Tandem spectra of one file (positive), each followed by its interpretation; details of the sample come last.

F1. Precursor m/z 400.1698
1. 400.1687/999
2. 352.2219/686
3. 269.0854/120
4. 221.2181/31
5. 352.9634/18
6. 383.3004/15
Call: Best ion formula, uncertain: C21H26N3O3S+. A better scan would help confirm this. RT 173 s.

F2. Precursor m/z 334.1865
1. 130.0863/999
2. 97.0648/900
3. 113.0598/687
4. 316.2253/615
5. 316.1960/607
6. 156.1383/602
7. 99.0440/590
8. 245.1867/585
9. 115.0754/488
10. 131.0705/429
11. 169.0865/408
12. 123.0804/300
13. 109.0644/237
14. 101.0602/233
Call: The ion is C15H28NO7+. A better scan would help confirm this. Estimated probability 0.94. RT 194 s.
Assigned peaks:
- 97.0648 C6H9O+
- 99.0440 C5H7O2+
- 101.0602 C5H9O2+
- 109.0644 C7H9O+
- 113.0598 C6H9O2+
- 115.0754 C6H11O2+
- 123.0804 C8H11O+
- 131.0705 C6H11O3+
- 156.1383 C9H18NO+
- 169.0865 C9H13O3+

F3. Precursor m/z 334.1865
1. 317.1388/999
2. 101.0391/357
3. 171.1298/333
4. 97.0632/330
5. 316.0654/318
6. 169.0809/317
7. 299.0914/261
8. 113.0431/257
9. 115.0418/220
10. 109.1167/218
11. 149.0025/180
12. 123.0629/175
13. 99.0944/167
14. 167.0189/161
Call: The ion is C15H28NO7+. A better scan would help confirm this. Some main peaks are unassigned, so the spectrum may be mixed. RT 127 s.

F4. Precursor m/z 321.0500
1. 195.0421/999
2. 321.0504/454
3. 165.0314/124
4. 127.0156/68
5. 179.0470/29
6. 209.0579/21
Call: Ranked ion formulas (unconfirmed): C8H19O9P2+, score 0.87. The first would be C8H18O9P2 as [M+H]+. Under C8H19O9P2+: fragment formulas: 195.0421 C6H12O5P+, 165.0314 C5H10O4P+, 127.0156 C2H8O4P+. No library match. RT 146 s.

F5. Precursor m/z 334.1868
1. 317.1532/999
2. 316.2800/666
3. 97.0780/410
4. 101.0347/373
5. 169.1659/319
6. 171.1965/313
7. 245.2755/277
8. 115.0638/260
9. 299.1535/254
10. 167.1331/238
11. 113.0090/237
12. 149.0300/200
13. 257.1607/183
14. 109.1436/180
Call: By mass alone: 101.0347 C3H5N2O2+. No formula scored well. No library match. RT 188 s.

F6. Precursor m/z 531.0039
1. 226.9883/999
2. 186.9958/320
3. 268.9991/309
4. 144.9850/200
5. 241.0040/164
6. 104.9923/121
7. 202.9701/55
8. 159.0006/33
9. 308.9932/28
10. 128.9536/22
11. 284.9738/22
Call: Likely inorganic or metal-containing ion. A better scan would help confirm this. Estimated probability 0.66. RT 162 s.

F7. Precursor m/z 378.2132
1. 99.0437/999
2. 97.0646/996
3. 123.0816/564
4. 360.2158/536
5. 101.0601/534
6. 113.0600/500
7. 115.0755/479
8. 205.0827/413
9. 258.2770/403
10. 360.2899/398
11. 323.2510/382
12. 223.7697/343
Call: Best ion formula, uncertain: C17H32NO8+. This spectrum alone may not be enough to confirm it. Estimated probability 0.53. RT 198 s.
Assigned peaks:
- 97.0646 C6H9O+
- 99.0437 C5H7O2+
- 101.0601 C5H9O2+
- 113.0600 C6H9O2+
- 115.0755 C6H11O2+

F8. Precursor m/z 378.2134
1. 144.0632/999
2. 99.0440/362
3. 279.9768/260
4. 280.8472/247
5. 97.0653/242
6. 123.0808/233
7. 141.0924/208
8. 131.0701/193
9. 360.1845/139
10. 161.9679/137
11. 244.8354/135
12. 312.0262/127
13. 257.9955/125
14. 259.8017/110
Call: Best ion formula, uncertain: C17H32NO8+. A better scan would help confirm this. RT 127 s.

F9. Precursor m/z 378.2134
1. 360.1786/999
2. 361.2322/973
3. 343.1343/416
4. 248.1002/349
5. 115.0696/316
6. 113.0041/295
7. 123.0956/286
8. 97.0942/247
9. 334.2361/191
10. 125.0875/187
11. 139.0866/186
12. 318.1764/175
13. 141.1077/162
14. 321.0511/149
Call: Best ion formula, uncertain: C17H32NO8+. A better scan would help confirm this. RT 115 s.

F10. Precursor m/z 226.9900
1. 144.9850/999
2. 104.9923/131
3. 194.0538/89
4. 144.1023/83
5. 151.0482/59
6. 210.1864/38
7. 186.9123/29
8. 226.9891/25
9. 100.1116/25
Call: Likely inorganic or metal-containing ion. A better scan would help confirm this. Estimated probability 0.75. RT 167 s.

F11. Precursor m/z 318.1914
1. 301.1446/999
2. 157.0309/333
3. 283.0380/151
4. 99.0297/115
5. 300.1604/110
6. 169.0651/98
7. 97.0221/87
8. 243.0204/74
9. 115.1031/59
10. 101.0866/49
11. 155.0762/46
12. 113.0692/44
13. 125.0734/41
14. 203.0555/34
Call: The ion is C15H28NO6+. A better scan would help confirm this. Some main peaks are unassigned, so the spectrum may be mixed. RT 118 s.

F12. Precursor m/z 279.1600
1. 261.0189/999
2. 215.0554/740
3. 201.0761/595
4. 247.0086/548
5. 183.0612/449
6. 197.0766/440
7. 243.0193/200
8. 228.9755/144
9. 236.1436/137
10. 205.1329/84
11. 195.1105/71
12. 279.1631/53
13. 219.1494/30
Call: Best ion formula, uncertain: C16H23O4+. A better scan would help confirm this. Some main peaks are unassigned, so the spectrum may be mixed. RT 135 s.

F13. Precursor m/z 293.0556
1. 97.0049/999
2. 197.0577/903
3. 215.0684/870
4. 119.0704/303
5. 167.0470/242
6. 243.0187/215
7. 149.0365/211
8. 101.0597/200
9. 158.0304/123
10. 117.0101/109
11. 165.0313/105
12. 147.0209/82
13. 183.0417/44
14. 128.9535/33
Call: By mass alone: 119.0704 C5H11O3+, 101.0597 C5H9O2+. Ranked ion formulas (unconfirmed): C7H19O8P2+, score 0.11. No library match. RT 149 s.

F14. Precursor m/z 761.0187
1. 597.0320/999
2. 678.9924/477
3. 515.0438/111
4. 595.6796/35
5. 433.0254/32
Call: Likely salt cluster ion: C18H27O18Na10+. A better scan would help confirm this. Estimated probability 0.84. RT 162 s.

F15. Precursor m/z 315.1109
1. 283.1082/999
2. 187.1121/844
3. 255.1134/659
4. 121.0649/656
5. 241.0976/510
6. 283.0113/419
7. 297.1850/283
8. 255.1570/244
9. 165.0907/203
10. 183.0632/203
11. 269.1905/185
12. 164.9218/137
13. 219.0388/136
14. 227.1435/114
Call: By mass alone: 121.0649 C8H9O+. No formula scored well. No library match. RT 176 s.

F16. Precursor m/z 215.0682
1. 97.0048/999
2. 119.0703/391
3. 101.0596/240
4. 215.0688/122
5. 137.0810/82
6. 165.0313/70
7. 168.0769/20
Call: Best ion formula, uncertain: C6H16O6P+. Likely class: Organic phosphonic acids and derivatives. Estimated probability 0.68. RT 141 s.
Assigned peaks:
- 97.0048 CH6O3P+
- 101.0596 C5H9O2+
- 119.0703 C5H11O3+
- 165.0313 C5H10O4P+
- 215.0688 C6H16O6P+ (precursor)

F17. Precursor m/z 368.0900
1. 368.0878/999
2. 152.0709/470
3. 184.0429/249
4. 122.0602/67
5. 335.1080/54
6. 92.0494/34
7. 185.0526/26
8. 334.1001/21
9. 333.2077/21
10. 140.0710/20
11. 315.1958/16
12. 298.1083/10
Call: By mass alone: 152.0709 C8H10NO2+, 122.0602 C7H8NO+, 92.0494 C6H6N+. No formula scored well. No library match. RT 192 s.

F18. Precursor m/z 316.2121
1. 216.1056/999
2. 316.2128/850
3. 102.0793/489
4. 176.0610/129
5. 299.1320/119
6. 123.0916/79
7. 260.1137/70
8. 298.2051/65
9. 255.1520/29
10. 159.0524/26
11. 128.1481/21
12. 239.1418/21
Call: The ion is C16H30NO5+. A better scan would help confirm this. Some main peaks are unassigned, so the spectrum may be mixed. RT 186 s.

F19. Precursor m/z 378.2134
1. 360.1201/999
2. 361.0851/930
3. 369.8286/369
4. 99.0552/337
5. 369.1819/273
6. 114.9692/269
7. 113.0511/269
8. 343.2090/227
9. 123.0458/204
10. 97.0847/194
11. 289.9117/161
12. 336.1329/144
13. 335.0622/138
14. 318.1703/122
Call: Best ion formula, uncertain: C17H32NO8+. A better scan would help confirm this. Some main peaks are unassigned, so the spectrum may be mixed. RT 128 s.

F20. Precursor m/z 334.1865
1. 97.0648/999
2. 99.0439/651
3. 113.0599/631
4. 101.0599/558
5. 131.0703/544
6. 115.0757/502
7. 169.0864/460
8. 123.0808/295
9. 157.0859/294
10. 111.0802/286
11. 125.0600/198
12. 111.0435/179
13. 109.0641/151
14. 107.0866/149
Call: Ion C15H28NO7+, likely [M+NH4]+ of C15H24O7; structure open. Estimated probability 0.78. RT 125 s.
Assigned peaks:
- 97.0648 C6H9O+
- 99.0439 C5H7O2+
- 101.0599 C5H9O2+
- 107.0866 C8H11+
- 109.0641 C7H9O+
- 111.0435 C6H7O2+
- 111.0802 C7H11O+
- 113.0599 C6H9O2+
- 115.0757 C6H11O2+
- 123.0808 C8H11O+
- 125.0600 C7H9O2+
- 131.0703 C6H11O3+
- 157.0859 C8H13O3+
- 169.0864 C9H13O3+

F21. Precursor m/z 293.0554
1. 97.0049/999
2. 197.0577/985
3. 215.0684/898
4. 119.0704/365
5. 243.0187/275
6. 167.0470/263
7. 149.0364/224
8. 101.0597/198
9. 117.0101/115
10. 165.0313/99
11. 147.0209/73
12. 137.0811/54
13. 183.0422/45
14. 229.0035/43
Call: By mass alone: 137.0811 C5H13O4+, 119.0704 C5H11O3+, 101.0597 C5H9O2+. Ranked ion formulas (unconfirmed): C7H19O8P2+, score 0.28; C12H15NaO5P+, score 0.08. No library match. RT 138 s.

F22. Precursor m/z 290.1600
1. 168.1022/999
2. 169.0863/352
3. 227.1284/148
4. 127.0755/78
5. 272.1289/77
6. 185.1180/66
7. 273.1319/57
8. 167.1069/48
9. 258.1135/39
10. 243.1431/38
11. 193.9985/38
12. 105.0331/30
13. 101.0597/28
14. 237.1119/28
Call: The ion is C13H24NO6+. A better scan would help confirm this. Estimated probability 0.95. RT 136 s.
Assigned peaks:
- 127.0755 C7H11O2+
- 167.1069 C10H15O2+
- 168.1022 C9H14NO2+
- 169.0863 C9H13O3+
- 185.1180 C10H17O3+
- 227.1284 C12H19O4+

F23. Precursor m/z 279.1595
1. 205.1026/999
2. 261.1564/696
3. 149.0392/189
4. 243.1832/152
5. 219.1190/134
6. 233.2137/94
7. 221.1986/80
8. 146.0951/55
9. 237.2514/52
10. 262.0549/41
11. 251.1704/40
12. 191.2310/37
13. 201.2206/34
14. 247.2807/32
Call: The ion is C16H23O4+. A better scan would help confirm this. RT 196 s.

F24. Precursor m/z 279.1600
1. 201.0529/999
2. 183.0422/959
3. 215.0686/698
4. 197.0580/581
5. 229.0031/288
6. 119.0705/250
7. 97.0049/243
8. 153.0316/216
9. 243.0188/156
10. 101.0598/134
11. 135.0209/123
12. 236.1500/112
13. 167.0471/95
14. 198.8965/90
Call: Best ion formula, uncertain: C16H23O4+. A better scan would help confirm this. Some main peaks are unassigned, so the spectrum may be mixed. RT 134 s.

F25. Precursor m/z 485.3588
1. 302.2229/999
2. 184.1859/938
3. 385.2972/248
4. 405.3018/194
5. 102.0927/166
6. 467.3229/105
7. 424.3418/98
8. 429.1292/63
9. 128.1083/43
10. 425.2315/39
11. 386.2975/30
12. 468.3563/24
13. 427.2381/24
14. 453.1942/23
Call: The ion is C26H49N2O6+. A better scan would help confirm this. RT 202 s.

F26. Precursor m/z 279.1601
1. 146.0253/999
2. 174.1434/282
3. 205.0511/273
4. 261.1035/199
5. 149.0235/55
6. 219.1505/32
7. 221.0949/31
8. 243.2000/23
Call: The ion is C16H23O4+. A better scan would help confirm this. Some main peaks are unassigned, so the spectrum may be mixed. RT 187 s.

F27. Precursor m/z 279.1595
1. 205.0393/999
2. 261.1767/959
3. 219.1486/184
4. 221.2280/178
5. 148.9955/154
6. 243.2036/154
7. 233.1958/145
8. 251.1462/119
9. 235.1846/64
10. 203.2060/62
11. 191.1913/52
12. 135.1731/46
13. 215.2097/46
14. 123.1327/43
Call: Best ion formula, uncertain: C16H23O4+. Some main peaks are unassigned, so the spectrum may be mixed. RT 120 s.

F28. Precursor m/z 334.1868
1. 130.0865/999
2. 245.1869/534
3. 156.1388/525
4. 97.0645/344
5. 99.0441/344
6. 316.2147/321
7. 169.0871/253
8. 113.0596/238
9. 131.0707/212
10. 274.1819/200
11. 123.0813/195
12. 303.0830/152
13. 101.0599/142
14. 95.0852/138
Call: Best ion formula, uncertain: C15H28NO7+. A better scan would help confirm this. Estimated probability 0.75. RT 187 s.
Assigned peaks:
- 95.0852 C7H11+
- 97.0645 C6H9O+
- 99.0441 C5H7O2+
- 101.0599 C5H9O2+
- 113.0596 C6H9O2+
- 123.0813 C8H11O+
- 131.0707 C6H11O3+
- 156.1388 C9H18NO+
- 169.0871 C9H13O3+

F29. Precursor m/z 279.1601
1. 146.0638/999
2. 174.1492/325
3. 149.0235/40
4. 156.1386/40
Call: Best ion formula, uncertain: C16H23O4+. A better scan would help confirm this. Some main peaks are unassigned, so the spectrum may be mixed. RT 186 s.

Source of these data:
MS platform: LTQ Velos ETD
Run type: pooled QC
Method: LC-MS/MS lipidomics, positive mode
Data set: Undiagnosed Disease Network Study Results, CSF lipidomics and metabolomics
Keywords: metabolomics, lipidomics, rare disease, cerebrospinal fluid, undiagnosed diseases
